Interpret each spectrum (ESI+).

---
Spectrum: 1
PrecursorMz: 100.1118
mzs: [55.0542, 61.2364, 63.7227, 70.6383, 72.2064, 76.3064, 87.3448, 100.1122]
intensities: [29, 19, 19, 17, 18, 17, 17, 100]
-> Composition C6H14N+; not identified further. This scan alone may not settle the call. Eluted at 333 s. CE 50.

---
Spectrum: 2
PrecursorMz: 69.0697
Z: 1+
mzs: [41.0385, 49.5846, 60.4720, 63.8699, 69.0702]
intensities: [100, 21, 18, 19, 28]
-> Composition C5H9+; not identified further. This scan alone may not settle the call. Estimated probability 0.94. Eluted at 335 s. CE 50.
Fragment ions: m/z 41.0385 C3H5+ (C2H4 lost); m/z 69.0702 C5H9+ precursor

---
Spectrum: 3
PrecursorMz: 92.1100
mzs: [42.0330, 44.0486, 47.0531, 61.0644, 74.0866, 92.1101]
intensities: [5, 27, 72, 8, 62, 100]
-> Losses from the precursor: C2H7N to 47.0531. No confident formula. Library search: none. Eluted at 335 s. CE 50.

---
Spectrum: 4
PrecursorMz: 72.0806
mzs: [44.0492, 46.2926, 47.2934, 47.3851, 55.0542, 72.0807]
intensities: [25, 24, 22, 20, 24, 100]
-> Likely formula C4H9N ([M+H]+, ion C4H10N+). Eluted at 331 s. CE 50.

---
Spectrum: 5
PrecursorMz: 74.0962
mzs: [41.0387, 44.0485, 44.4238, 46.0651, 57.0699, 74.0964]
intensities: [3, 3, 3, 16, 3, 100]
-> Composition C4H12N+; not identified further. Class: Organonitrogen compounds. Estimated probability 1.00. Eluted at 332 s. CE 50.
Fragment ions: m/z 44.0485 C2H6N+ (C2H6 lost); m/z 46.0651 C2H8N+ (C2H4 lost); m/z 57.0699 C4H9+ (NH3 lost); m/z 74.0964 C4H12N+ precursor

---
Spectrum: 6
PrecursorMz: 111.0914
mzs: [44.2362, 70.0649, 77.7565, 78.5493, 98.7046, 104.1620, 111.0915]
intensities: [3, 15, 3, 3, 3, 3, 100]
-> Composition C6H11N2+; not identified further. This scan alone may not settle the call. Estimated probability 0.97. Eluted at 331 s. CE 50.
Fragment ions: m/z 70.0649 C4H8N+ (C2H3N lost); m/z 111.0915 C6H11N2+ precursor

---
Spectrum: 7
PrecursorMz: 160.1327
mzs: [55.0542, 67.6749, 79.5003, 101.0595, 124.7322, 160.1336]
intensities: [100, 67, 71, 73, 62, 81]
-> Composition C8H18NO2+; not identified further. Eluted at 333 s. CE 50.

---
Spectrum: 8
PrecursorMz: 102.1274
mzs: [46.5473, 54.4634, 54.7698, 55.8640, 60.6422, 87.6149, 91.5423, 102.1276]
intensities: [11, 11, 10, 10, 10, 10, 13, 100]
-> Composition C6H16N+; not identified further. This scan alone may not settle the call. Eluted at 333 s. CE 50.

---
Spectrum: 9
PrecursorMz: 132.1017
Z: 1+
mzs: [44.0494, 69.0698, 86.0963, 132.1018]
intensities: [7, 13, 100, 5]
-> [M+H]+ of C6H13NO2; probably Leucine, CC(C)CC(N)C(=O)O or a near isomer. Estimated probability 0.83. Eluted at 336 s. CE 50.
Fragment ions: m/z 44.0494 C2H6N+ (C4H8O2 lost); m/z 69.0698 C5H9+ (CH5NO2 lost); m/z 86.0963 C5H12N+ (CH2O2 lost); m/z 132.1018 C6H14NO2+ precursor
Possible structures for C6H13NO2 [M+H]+ (probability): Leucine, CC(C)CC(N)C(=O)O 83%; other 17%

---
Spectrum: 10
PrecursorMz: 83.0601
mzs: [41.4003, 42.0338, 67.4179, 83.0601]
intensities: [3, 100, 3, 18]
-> Composition C4H7N2+; not identified further. This scan alone may not settle the call. Estimated probability 0.98. Eluted at 331 s. CE 50.
Fragment ions: m/z 42.0338 C2H4N+ (C2H3N lost); m/z 83.0601 C4H7N2+ precursor

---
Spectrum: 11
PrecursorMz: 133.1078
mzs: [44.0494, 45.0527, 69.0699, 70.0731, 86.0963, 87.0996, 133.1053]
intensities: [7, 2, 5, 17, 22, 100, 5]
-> By mass alone: 86.0963 C5H12N+, 44.0494 C2H6N+. Commonly read as 86.0963 (leucine or isoleucine immonium), though other structures fit. No confident formula. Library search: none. Eluted at 335 s. CE 50.

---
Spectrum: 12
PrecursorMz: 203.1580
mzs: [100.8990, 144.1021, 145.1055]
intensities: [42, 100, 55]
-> Composition C9H20N3O2+; not identified further. The selected precursor is its M+1 isotope peak. Estimated probability 0.96. Eluted at 333 s. CE 50.

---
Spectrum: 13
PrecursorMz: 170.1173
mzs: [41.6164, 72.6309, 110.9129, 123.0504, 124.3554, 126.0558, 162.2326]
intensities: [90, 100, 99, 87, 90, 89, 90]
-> Tentative composition C9H16NO2+. Much of the strong signal is not assigned to this ion. Eluted at 334 s. CE 50.

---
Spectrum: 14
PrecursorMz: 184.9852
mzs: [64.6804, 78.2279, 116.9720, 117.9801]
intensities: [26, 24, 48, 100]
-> Reads as inorganic or metal-containing ion. This scan alone may not settle the call. Estimated probability 0.78. Eluted at 333 s. CE 50.

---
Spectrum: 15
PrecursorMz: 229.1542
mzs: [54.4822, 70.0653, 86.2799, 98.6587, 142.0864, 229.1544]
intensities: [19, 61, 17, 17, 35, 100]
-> Tentative composition C11H21N2O3+. Estimated probability 0.78. Eluted at 333 s. CE 50.
Fragment ions: m/z 70.0653 C4H8N+ (C7H13NO3 lost); m/z 142.0864 C7H12NO2+ (C4H9NO lost); m/z 229.1544 C11H21N2O3+ precursor

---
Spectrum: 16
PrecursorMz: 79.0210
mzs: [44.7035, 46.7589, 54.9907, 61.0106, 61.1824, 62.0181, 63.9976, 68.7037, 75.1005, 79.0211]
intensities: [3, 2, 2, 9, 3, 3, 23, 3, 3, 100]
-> Likely Dimethyl sulfoxide, C[S+](C)[O-] (C2H6OS, [M+H]+). Estimated probability 0.89. Eluted at 331 s. CE 50.
Fragment ions: m/z 61.0106 C2H5S+ (H2O lost); m/z 79.0211 C2H7OS+ precursor
Possible structures for C2H6OS [M+H]+ (probability): Dimethyl sulfoxide, C[S+](C)[O-] 89%; other 11%

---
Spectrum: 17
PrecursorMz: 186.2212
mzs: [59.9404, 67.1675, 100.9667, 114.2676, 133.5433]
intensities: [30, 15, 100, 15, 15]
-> Tentative composition C12H28N+. Much of the strong signal is not assigned to this ion. The spectrum may be mixed. Eluted at 335 s. CE 50.

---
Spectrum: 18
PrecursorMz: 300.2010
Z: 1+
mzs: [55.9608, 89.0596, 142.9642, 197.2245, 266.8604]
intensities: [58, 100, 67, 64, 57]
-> Tentative composition C12H30NO7+. Another ion of the same compound would help confirm this. Much of the strong signal is not assigned to this ion. Eluted at 335 s. CE 50.

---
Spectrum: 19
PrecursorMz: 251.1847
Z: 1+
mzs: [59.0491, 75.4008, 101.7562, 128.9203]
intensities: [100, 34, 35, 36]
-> Tentative composition C12H27O5+. This scan alone may not settle the call. Much of the strong signal is not assigned to this ion. Eluted at 332 s. CE 50.

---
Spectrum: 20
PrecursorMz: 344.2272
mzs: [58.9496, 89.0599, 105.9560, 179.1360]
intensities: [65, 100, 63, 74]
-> Tentatively heptaethylene glycol, OCCOCCOCCOCCOCCOCCOCCO (C14H30O8, [M+NH4]+). Much of the strong signal is not assigned to this ion. Eluted at 333 s. CE 50.

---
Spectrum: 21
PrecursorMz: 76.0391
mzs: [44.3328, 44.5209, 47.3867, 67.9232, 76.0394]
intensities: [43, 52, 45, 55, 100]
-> Composition C2H6NO2+; not identified further. This scan alone may not settle the call. Much of the strong signal is not assigned to this ion. Eluted at 334 s. CE 50.

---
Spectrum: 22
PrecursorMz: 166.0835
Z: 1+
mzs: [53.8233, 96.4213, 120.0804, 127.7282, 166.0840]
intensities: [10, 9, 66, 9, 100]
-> Composition C7H13NNaO2+; not identified further. Another ion of the same compound would help confirm this. Eluted at 335 s. CE 50.

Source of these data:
Organism: Homo sapiens (uninfected)
Mass spectrometer: Thermo Orbitrap Exploris 240
Dose: 41 µM
Time: 12 h
Health: uninfected
Material: red blood cells
Sample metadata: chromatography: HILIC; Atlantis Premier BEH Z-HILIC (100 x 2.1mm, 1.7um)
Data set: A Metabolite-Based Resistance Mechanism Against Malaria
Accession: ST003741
